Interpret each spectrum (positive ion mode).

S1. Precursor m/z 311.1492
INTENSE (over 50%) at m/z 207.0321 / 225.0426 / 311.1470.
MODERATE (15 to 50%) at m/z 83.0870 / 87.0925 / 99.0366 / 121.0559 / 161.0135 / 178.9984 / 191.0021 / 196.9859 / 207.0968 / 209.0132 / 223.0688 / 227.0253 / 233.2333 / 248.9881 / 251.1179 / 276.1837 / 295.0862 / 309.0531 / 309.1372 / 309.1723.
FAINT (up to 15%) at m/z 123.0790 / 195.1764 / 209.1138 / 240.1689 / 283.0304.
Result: Fragments with one fitting formula: 87.0925 C4H11N2+. No confident formula. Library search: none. Retention time: 384 s.

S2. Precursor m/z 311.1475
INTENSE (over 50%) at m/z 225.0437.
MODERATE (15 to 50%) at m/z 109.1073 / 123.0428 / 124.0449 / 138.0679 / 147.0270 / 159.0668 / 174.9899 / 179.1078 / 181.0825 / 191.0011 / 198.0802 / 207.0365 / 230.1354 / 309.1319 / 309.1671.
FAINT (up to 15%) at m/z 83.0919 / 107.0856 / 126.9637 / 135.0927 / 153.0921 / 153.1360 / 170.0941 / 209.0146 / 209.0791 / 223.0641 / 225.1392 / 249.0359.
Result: Fragments with one fitting formula: 153.0921 C9H13O2+, 107.0856 C8H11+. No confident formula. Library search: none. Retention time: 385 s.

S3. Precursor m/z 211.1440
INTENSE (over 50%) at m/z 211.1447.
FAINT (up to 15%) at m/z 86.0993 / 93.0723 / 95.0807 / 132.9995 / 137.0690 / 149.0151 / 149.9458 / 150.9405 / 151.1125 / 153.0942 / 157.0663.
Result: Tentative composition C11H19N2O2+. This scan alone may not settle the call. Retention time: 386 s.

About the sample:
Organism: Paraeggerthella hongkongensis
Acquired on: maXis
Study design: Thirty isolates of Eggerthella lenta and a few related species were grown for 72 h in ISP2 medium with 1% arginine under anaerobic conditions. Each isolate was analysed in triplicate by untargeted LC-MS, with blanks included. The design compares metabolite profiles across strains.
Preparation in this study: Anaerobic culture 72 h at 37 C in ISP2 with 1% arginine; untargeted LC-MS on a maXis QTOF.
Sample metadata: time: 72 h; method: maXis; strain: RC22A; setting: anaerobic, 37 C; medium: ISP2 with 1% arginine
Dataset: UCSF E lenta cultures of 30 isolates
Tags: culture
MassIVE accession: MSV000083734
